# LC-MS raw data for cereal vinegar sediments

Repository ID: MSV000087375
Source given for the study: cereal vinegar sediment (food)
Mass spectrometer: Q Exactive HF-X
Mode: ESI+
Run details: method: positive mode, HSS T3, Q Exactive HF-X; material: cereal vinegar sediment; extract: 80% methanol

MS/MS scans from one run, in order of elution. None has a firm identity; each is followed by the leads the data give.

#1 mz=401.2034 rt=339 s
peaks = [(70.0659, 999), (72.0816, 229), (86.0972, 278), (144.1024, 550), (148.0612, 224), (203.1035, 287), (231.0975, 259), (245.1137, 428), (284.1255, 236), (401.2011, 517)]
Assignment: Fragments with one fitting formula: 148.0612 C5H10NO4+, 144.1024 C7H14NO2+, 86.0972 C5H12N+, 72.0816 C4H10N+, 70.0659 C4H8N+. Possible markers: 86.0972 (leucine or isoleucine immonium), 70.0659 (proline immonium). Candidate ion formulas, none certain: C17H29N4O7+ (91% of fragment height). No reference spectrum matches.

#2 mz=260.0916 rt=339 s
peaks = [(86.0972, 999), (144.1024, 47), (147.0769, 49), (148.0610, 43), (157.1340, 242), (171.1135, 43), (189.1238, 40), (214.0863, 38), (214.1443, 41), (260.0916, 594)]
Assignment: The ion is C14H14NO4+. A better scan would help confirm this.

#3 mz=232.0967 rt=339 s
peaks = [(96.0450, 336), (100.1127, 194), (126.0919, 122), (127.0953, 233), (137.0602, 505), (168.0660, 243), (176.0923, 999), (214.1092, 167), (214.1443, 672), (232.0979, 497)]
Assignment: Best ion formula, uncertain: C13H14NO3+. Another ion of the same compound would help confirm this.

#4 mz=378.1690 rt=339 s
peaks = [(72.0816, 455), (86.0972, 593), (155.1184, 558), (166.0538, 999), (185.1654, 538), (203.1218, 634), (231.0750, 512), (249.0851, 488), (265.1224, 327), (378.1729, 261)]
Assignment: Candidate ion formulas, none certain: C15H28N3O6S+ (82% of fragment height). If right, neutral C15H27N3O6S, [M+H]+. Assuming C15H28N3O6S+: assigned ions: 265.1224 C10H21N2O4S+, 203.1218 C9H19N2OS+, 185.1654 C10H21N2O+, 166.0538 C5H12NO3S+, 155.1184 C8H15N2O+, 86.0972 C5H12N+, 72.0816 C4H10N+. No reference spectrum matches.

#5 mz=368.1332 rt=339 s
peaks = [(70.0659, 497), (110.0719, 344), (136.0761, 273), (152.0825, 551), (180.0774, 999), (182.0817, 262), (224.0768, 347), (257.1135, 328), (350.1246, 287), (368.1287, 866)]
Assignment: Mass differences fit H2O to 350.1246. Fragments with one fitting formula: 152.0825 C7H10N3O+, 136.0761 C8H10NO+, 110.0719 C5H8N3+, 70.0659 C4H8N+. Possible markers: 136.0761 (tyrosine immonium), 110.0719 (histidine immonium), 70.0659 (proline immonium). Formula: undetermined. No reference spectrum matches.

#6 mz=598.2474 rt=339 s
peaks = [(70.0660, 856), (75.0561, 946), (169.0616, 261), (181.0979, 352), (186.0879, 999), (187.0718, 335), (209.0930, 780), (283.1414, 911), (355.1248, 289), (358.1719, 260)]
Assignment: Best ion formula, uncertain: C24H36N7O11+.
Peaks: 358.1719 C13H28NO10+ | 355.1248 C13H23O11+ | 283.1414 C12H19N4O4+ | 209.0930 C10H13N2O3+ | 187.0718 C7H11N2O4+ | 186.0879 C7H12N3O3+ | 181.0979 C9H13N2O2+ | 169.0616 C7H9N2O3+ | 75.0561 C2H7N2O+ | 70.0660 C4H8N+

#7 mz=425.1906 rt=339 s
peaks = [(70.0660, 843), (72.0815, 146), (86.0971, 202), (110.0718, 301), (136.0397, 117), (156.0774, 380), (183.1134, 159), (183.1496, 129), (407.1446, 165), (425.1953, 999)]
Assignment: Candidate ion formulas, none certain: C19H26N6NaO4+ (91% of fragment height). If right, neutral C19H26N6O4, [M+Na]+. Assuming C19H26N6NaO4+: fragments: 183.1496 C10H19N2O+, 183.1134 C9H15N2O2+, 156.0774 C6H10N3O2+, 136.0397 C7H6NO2+, 110.0718 C5H8N3+, 86.0971 C5H12N+, 72.0815 C4H10N+, 70.0660 C4H8N+. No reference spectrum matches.

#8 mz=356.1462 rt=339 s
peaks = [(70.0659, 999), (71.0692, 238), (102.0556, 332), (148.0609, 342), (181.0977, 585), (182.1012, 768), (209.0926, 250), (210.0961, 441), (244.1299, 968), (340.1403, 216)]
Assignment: Fragments with one fitting formula: 102.0556 C4H8NO2+, 70.0659 C4H8N+. Possible markers: 70.0659 (proline immonium). Formula: undetermined. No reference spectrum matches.

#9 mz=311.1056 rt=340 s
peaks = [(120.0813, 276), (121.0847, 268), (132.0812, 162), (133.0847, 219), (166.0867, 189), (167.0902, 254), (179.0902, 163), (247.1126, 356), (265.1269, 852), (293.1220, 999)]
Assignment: Fragments with one fitting formula: 132.0812 C9H10N+, 120.0813 C8H10N+. Possible markers: 120.0813 (phenylalanine immonium). Formula: undetermined. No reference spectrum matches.

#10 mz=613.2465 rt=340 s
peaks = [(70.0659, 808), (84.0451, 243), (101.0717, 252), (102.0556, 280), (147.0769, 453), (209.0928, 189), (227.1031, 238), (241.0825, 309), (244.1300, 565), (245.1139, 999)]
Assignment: Fragments with one fitting formula: 147.0769 C5H11N2O3+, 102.0556 C4H8NO2+, 101.0717 C4H9N2O+, 84.0451 C4H6NO+, 70.0659 C4H8N+. Possible markers: 84.0451 (glutamate or glutamine fragment), 70.0659 (proline immonium). Formula: undetermined. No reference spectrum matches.

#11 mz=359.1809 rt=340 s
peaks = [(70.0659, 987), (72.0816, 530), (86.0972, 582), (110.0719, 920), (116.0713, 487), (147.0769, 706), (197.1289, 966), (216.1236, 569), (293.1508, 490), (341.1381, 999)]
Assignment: Best ion formula, uncertain: C16H27N2O7+. Another ion of the same compound would help confirm this.
Peaks: 293.1508 C15H21N2O4+ loss of CH6O3 | 216.1236 C10H18NO4+ | 197.1289 C10H17N2O2+ | 147.0769 C5H11N2O3+ | 116.0713 C5H10NO2+ | 86.0972 C5H12N+ | 72.0816 C4H10N+ | 70.0659 C4H8N+

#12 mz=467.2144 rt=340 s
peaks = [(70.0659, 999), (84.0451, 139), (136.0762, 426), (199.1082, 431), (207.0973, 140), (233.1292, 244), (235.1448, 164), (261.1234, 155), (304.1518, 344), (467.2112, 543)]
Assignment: Fragments with one fitting formula: 136.0762 C8H10NO+, 84.0451 C4H6NO+, 70.0659 C4H8N+. Possible markers: 136.0762 (tyrosine immonium), 70.0659 (proline immonium). Formula: undetermined. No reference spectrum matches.

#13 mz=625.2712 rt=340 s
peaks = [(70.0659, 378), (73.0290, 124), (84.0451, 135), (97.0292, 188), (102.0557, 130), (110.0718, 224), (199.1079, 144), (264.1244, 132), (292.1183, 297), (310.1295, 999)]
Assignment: Fragments with one fitting formula: 110.0718 C5H8N3+, 102.0557 C4H8NO2+, 97.0292 C5H5O2+, 84.0451 C4H6NO+, 73.0290 C3H5O2+, 70.0659 C4H8N+. Possible markers: 110.0718 (histidine immonium), 70.0659 (proline immonium). Formula: undetermined. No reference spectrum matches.

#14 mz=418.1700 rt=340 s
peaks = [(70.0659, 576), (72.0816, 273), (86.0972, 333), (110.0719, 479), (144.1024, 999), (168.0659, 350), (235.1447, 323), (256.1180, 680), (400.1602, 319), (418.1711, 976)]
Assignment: Best ion formula, uncertain: C18H28NO10+. This spectrum alone may not be enough to confirm it.
Peaks: 418.1711 precursor | 168.0659 C8H10NO3+

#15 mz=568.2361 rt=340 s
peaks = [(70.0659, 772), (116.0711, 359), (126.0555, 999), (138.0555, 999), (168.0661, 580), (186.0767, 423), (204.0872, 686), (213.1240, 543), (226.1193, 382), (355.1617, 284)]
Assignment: Ion C22H38N3O14+, likely [M+H]+ of C22H37N3O14; structure open. Likely class: Organooxygen compounds.
Peaks: 355.1617 C14H27O10+ | 226.1193 C10H16N3O3+ | 213.1240 C10H17N2O3+ | 204.0872 C8H14NO5+ | 186.0767 C8H12NO4+ | 168.0661 C8H10NO3+ | 138.0555 C7H8NO2+ | 126.0555 C6H8NO2+ | 116.0711 C5H10NO2+ | 70.0659 C4H8N+

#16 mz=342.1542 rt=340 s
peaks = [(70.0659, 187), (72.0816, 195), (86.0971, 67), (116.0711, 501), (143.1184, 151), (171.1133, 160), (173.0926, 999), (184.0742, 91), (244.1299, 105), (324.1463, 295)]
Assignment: Mass differences fit H2O to 324.1463. Fragments with one fitting formula: 173.0926 C7H13N2O3+, 171.1133 C8H15N2O2+, 143.1184 C7H15N2O+, 116.0711 C5H10NO2+, 86.0971 C5H12N+, 72.0816 C4H10N+, 70.0659 C4H8N+. Possible markers: 70.0659 (proline immonium). Formula: undetermined. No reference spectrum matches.

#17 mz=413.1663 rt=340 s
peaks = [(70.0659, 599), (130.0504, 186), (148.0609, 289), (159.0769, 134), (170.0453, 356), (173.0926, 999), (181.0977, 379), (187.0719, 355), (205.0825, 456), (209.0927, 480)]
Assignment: Ion C17H25N4O8+, likely [M+H]+ of C17H24N4O8; structure open.
Peaks: 209.0927 C10H13N2O3+ | 205.0825 C7H13N2O5+ | 187.0719 C7H11N2O4+ | 181.0977 C9H13N2O2+ | 173.0926 C7H13N2O3+ | 170.0453 C7H8NO4+ | 159.0769 C6H11N2O3+ | 148.0609 C5H10NO4+ | 130.0504 C5H8NO3+ | 70.0659 C4H8N+

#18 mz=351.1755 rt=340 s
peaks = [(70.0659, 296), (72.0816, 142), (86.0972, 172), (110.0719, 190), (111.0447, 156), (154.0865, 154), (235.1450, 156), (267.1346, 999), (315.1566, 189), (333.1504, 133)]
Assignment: Ion C14H27N2O8+, likely [M+H]+ of C14H26N2O8; structure open.
Peaks: 315.1566 C14H23N2O6+ loss of 2 H2O | 267.1346 C13H19N2O4+ loss of CH8O4 | 235.1450 C13H19N2O2+ | 154.0865 C8H12NO2+ | 111.0447 C6H7O2+ | 86.0972 C5H12N+ | 72.0816 C4H10N+ | 70.0659 C4H8N+

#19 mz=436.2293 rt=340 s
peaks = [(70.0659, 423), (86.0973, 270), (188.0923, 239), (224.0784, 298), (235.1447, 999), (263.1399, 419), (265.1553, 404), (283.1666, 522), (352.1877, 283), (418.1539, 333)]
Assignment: Fragments with one fitting formula: 86.0973 C5H12N+, 70.0659 C4H8N+. Possible markers: 86.0973 (leucine or isoleucine immonium), 70.0659 (proline immonium). Formula: undetermined. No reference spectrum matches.

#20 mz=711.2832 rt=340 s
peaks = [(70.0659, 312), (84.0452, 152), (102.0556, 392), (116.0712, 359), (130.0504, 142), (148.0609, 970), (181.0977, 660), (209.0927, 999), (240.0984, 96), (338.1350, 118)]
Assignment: Fragments with one fitting formula: 130.0504 C5H8NO3+, 116.0712 C5H10NO2+, 102.0556 C4H8NO2+, 84.0452 C4H6NO+, 70.0659 C4H8N+. Possible markers: 84.0452 (glutamate or glutamine fragment), 70.0659 (proline immonium). Formula: undetermined. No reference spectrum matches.

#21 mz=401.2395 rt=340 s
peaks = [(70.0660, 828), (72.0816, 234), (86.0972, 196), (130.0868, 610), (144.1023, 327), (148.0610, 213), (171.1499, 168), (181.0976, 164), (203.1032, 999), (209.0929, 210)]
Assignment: Ion C18H33N4O6+, likely [M+H]+ of C18H32N4O6; structure open.
Peaks: 209.0929 C10H13N2O3+ | 203.1032 C8H15N2O4+ | 181.0976 C9H13N2O2+ | 171.1499 C9H19N2O+ | 148.0610 C5H10NO4+ | 144.1023 C7H14NO2+ | 130.0868 C6H12NO2+ | 86.0972 C5H12N+ | 72.0816 C4H10N+ | 70.0660 C4H8N+

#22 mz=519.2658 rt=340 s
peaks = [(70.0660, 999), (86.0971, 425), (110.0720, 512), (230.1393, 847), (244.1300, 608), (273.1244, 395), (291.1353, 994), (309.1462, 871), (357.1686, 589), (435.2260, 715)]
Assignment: Fragments with one fitting formula: 110.0720 C5H8N3+, 86.0971 C5H12N+, 70.0660 C4H8N+. Possible markers: 110.0720 (histidine immonium), 86.0971 (leucine or isoleucine immonium), 70.0660 (proline immonium). Formula: undetermined. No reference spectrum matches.

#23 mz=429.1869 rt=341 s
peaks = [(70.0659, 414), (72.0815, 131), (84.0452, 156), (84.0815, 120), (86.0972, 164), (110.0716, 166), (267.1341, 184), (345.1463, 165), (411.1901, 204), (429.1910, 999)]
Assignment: Fragments with one fitting formula: 110.0716 C5H8N3+, 86.0972 C5H12N+, 84.0815 C5H10N+, 84.0452 C4H6NO+, 72.0815 C4H10N+, 70.0659 C4H8N+. Possible markers: 110.0716 (histidine immonium), 86.0972 (leucine or isoleucine immonium), 84.0815 (lysine or pipecolate immonium). Formula: undetermined. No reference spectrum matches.

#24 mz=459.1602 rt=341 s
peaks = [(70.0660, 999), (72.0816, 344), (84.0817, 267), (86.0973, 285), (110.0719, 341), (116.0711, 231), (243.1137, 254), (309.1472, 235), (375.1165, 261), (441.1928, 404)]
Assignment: Fragments with one fitting formula: 116.0711 C5H10NO2+, 110.0719 C5H8N3+, 86.0973 C5H12N+, 84.0817 C5H10N+, 72.0816 C4H10N+, 70.0660 C4H8N+. Possible markers: 110.0719 (histidine immonium), 86.0973 (leucine or isoleucine immonium), 84.0817 (lysine or pipecolate immonium). Formula: undetermined. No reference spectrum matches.

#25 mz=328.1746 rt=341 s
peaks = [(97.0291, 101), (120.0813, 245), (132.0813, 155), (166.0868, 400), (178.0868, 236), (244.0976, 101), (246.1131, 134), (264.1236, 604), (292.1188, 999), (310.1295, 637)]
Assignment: Fragments with one fitting formula: 132.0813 C9H10N+, 120.0813 C8H10N+, 97.0291 C5H5O2+. Possible markers: 120.0813 (phenylalanine immonium). Formula: undetermined. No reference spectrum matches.

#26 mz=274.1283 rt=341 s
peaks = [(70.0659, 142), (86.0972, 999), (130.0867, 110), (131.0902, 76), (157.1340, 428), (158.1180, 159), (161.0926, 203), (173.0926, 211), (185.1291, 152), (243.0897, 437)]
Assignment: Best ion formula, uncertain: C12H20NO6+.

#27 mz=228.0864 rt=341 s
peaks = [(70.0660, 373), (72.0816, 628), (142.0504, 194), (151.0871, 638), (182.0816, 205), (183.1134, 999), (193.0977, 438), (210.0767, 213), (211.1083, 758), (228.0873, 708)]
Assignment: Best ion formula, uncertain: C10H14NO5+.

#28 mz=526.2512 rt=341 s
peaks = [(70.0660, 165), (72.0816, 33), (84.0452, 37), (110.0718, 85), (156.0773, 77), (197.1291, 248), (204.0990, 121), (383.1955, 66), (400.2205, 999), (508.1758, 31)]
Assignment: Fragments with one fitting formula: 156.0773 C6H10N3O2+, 110.0718 C5H8N3+, 70.0660 C4H8N+. Possible markers: 70.0660 (proline immonium). Formula: undetermined. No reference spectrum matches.

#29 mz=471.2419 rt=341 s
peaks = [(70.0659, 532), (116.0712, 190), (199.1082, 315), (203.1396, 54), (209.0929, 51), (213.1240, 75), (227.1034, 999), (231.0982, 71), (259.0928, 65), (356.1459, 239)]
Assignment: Fragments with one fitting formula: 116.0712 C5H10NO2+, 70.0659 C4H8N+. Possible markers: 70.0659 (proline immonium). Formula: undetermined. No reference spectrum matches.

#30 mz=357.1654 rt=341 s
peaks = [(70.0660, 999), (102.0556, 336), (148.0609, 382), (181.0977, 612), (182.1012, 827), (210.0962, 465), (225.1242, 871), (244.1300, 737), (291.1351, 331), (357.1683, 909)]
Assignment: Best ion formula, uncertain: C16H25N2O7+.
Peaks: 357.1683 precursor | 291.1351 C15H19N2O4+ loss of CH6O3 | 225.1242 C11H17N2O3+ | 181.0977 C9H13N2O2+ | 148.0609 C5H10NO4+ | 102.0556 C4H8NO2+ | 70.0660 C4H8N+

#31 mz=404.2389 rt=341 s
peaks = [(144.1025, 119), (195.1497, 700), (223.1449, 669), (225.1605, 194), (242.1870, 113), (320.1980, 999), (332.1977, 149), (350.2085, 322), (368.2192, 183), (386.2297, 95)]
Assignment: Ion C18H34N3O7+, likely [M+H]+ of C18H33N3O7; structure open. Likely class: Carboxylic acids and derivatives.
Peaks: 386.2297 C18H32N3O6+ loss of H2O | 368.2192 C18H30N3O5+ loss of 2 H2O | 350.2085 C18H28N3O4+ loss of 3 H2O | 332.1977 C18H26N3O3+ loss of H8O4 | 320.1980 C17H26N3O3+ loss of CH8O4 | 242.1870 C12H24N3O2+ | 225.1605 C12H21N2O2+ | 223.1449 C12H19N2O2+ | 195.1497 C11H19N2O+ | 144.1025 C7H14NO2+

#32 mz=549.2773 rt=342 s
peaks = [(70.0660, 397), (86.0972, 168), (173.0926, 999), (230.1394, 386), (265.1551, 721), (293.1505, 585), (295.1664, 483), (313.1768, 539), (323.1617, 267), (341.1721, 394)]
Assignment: Best ion formula, uncertain: C23H41N4O11+. Another ion of the same compound would help confirm this.
Peaks: 341.1721 C16H25N2O6+ | 323.1617 C16H23N2O5+ | 313.1768 C15H25N2O5+ | 295.1664 C15H23N2O4+ | 293.1505 C15H21N2O4+ | 265.1551 C14H21N2O3+ | 230.1394 C11H20NO4+ | 173.0926 C7H13N2O3+ | 86.0972 C5H12N+ | 70.0660 C4H8N+

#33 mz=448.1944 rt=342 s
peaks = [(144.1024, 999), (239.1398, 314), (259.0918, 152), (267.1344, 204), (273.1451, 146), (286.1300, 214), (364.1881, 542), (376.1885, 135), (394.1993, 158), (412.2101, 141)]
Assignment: Fragments with one fitting formula: 144.1024 C7H14NO2+. Formula: undetermined. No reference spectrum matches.

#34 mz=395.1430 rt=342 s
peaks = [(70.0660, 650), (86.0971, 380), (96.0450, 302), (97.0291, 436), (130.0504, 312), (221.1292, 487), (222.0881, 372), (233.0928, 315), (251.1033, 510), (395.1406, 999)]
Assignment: Fragments with one fitting formula: 130.0504 C5H8NO3+, 97.0291 C5H5O2+, 96.0450 C5H6NO+, 86.0971 C5H12N+, 70.0660 C4H8N+. Possible markers: 86.0971 (leucine or isoleucine immonium), 70.0660 (proline immonium). Formula: undetermined. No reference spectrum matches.
